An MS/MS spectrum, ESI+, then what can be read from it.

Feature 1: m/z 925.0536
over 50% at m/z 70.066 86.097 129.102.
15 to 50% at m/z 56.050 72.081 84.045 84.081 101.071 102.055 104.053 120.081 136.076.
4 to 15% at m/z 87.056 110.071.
Low-mass fragments fit 136.076 C8H10NO+, 120.081 C8H10N+, 110.071 C5H8N3+, 102.055 C4H8NO2+, 101.071 C4H9N2O+, 87.056 C3H7N2O+, 86.097 C5H12N+, 84.081 C5H10N+, 84.045 C4H6NO+, 72.081 C4H10N+, 70.066 C4H8N+, 56.050 C3H6N+. Often a marker: 136.076 (tyrosine immonium), 120.081 (phenylalanine immonium), 86.097 (leucine or isoleucine immonium); isomers are possible. tR 253 s.

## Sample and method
Source: Mus musculus
Acquired on: Q Exactive
This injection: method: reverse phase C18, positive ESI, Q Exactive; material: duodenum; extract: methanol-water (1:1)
Project: ABX 3D Mouse Plates 1-16
